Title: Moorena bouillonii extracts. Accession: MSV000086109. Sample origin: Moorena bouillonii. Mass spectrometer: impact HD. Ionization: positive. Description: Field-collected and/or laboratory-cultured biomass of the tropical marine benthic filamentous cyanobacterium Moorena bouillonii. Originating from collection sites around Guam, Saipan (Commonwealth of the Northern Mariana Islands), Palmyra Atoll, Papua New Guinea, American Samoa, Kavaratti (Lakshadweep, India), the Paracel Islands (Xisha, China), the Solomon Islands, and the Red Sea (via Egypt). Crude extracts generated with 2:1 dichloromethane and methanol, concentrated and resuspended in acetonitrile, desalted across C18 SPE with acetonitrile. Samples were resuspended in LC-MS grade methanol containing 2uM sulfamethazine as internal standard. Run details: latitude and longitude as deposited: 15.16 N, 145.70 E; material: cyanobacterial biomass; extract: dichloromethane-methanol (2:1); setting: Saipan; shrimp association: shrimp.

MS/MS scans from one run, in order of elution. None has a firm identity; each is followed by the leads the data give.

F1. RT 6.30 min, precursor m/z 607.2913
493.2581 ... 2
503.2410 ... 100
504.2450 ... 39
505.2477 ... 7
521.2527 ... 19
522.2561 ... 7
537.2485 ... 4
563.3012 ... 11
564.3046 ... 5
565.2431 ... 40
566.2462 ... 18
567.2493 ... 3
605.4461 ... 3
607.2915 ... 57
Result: Losses from the precursor: C3H6 to 565.2431, CO2 to 563.3012. No formula scored well. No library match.

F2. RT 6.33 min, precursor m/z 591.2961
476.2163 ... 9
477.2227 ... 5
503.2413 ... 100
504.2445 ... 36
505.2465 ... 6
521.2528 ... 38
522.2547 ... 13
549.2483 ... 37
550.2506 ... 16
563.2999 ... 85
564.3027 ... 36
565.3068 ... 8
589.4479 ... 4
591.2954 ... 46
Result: Losses from the precursor: CO to 563.2999, C3H6 to 549.2483. No formula scored well. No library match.

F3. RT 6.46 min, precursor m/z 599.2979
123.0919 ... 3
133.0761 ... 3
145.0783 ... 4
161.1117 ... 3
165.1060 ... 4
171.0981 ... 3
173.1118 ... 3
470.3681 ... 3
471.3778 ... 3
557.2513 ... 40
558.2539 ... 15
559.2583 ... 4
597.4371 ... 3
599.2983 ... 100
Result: Losses from the precursor: C3H6 to 557.2513. Small ions: 133.0761 C8H9N2+, 123.0919 C7H11N2+. No formula scored well. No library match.

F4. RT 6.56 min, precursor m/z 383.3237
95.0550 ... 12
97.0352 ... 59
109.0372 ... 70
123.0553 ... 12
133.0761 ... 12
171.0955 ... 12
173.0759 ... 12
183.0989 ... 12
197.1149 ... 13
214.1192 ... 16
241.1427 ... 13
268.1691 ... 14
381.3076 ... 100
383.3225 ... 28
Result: Small ions: 133.0761 C8H9N2+, 123.0553 C6H7N2O+. No formula scored well. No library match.

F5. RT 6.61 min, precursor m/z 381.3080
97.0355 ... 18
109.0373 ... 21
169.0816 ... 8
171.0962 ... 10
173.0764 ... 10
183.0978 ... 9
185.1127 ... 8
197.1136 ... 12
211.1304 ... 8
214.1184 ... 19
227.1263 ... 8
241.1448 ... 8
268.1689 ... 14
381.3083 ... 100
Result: No formula scored well. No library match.

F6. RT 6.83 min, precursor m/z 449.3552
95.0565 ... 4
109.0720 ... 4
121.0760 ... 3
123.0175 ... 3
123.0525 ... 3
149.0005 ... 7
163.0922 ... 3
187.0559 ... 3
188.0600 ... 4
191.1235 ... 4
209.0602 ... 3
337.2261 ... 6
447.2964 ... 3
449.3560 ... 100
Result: Small ions: 121.0760 C7H9N2+. No formula scored well. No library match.

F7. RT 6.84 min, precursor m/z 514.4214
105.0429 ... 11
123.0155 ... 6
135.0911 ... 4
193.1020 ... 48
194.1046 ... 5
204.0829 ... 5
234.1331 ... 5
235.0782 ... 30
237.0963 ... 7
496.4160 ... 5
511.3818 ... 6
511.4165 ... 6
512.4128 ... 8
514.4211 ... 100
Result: Small ions: 135.0911 C8H11N2+. No formula scored well. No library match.

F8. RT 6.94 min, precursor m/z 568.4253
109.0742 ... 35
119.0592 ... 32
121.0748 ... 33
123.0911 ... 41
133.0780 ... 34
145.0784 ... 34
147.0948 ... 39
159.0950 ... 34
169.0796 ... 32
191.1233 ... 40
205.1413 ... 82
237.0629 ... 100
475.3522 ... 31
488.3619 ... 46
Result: Small ions: 123.0911 C7H11N2+. No formula scored well. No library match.

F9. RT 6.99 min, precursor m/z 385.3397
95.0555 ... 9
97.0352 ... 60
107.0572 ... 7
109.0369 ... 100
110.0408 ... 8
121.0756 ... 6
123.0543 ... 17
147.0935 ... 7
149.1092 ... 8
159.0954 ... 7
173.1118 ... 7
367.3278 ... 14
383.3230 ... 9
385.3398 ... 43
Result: Losses from the precursor: H2O to 367.3278. Small ions: 121.0756 C7H9N2+. No formula scored well. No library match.

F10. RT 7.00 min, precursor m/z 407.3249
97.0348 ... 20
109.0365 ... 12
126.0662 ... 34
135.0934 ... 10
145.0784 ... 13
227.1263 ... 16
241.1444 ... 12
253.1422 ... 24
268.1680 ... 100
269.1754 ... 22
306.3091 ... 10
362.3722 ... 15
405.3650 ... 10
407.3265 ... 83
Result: Small ions: 126.0662 C5H8N3O+. No formula scored well. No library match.

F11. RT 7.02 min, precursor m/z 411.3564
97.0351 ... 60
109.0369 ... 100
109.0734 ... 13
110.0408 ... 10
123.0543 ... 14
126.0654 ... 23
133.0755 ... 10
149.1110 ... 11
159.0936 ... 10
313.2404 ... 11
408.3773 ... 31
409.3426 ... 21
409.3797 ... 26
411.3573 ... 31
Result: Small ions: 133.0755 C8H9N2+. No formula scored well. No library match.

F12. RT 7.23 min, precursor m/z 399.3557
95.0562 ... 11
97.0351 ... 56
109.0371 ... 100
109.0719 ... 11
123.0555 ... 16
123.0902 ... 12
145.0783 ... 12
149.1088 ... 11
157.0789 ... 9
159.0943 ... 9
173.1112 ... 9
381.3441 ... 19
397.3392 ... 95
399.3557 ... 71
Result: Losses from the precursor: H2O to 381.3441. Small ions: 123.0555 C6H7N2O+. No formula scored well. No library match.

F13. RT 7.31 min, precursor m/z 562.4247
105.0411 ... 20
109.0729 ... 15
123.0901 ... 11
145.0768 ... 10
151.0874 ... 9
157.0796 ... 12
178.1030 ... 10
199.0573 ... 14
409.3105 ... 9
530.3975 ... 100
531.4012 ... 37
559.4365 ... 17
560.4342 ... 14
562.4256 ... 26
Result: Losses from the precursor: CH4O to 530.3975. No formula scored well. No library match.

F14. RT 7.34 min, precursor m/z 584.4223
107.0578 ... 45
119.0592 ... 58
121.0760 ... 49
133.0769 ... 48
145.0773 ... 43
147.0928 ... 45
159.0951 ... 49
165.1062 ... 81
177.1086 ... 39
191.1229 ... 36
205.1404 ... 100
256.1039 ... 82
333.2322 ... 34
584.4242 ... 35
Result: Small ions: 121.0760 C7H9N2+. No formula scored well. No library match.

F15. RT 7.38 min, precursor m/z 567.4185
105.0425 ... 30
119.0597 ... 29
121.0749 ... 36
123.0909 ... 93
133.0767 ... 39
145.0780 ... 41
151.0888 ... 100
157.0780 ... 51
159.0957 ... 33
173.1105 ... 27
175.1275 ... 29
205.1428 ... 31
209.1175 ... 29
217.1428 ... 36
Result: No formula scored well. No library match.

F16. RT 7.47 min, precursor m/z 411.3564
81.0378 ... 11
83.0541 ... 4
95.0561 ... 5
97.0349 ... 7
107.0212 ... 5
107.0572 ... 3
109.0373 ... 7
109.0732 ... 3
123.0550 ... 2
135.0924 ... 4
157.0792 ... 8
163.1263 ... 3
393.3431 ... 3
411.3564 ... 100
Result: Small ions: 123.0550 C6H7N2O+. No formula scored well. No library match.

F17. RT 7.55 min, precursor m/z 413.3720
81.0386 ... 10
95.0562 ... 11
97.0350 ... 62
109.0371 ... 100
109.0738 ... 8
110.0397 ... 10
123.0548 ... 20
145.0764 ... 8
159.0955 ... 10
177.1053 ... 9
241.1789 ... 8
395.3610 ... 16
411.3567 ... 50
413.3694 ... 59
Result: Losses from the precursor: H2O to 395.3610. Small ions: 145.0764 C9H9N2+. No formula scored well. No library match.

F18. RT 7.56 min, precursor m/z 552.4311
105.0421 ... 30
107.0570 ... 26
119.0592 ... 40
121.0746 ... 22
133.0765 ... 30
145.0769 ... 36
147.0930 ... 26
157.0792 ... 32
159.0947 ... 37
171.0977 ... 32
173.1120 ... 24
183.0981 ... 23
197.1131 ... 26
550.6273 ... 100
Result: Small ions: 133.0765 C8H9N2+. No formula scored well. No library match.

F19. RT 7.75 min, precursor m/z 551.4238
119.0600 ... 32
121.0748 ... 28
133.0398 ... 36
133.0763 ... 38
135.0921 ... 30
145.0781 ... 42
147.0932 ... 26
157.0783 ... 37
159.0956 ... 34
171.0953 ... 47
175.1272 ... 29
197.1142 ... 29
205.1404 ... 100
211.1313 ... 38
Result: Small ions: 135.0921 C8H11N2+, 133.0763 C8H9N2+, 119.0600 C7H7N2+. No formula scored well. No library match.

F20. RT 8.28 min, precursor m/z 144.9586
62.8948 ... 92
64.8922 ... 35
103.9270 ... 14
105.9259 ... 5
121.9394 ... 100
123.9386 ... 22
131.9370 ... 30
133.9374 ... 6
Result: Likely inorganic or metal-containing ion.

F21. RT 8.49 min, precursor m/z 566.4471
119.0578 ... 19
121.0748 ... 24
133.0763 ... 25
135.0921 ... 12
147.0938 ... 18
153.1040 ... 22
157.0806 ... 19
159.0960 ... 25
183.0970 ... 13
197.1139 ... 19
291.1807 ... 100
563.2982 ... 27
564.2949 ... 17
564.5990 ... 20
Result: Small ions: 135.0921 C8H11N2+, 133.0763 C8H9N2+. No formula scored well. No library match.

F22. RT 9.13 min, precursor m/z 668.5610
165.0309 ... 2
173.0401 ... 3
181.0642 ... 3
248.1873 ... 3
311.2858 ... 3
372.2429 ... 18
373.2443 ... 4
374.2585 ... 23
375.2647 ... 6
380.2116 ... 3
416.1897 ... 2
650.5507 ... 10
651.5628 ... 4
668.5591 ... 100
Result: Ion formula probably C43H74NO4+. This scan alone may not settle the call.

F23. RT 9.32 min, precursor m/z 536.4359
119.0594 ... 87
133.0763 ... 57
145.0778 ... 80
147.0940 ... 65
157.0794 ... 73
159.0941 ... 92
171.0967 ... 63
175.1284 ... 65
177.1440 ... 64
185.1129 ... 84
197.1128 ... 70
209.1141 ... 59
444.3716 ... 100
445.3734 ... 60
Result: Small ions: 133.0763 C8H9N2+. No formula scored well. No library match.

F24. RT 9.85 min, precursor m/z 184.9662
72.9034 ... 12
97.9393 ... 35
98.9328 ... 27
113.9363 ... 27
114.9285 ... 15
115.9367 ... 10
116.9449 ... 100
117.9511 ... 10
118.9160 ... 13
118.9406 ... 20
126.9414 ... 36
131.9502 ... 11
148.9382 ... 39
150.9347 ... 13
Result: Likely inorganic or metal-containing ion.
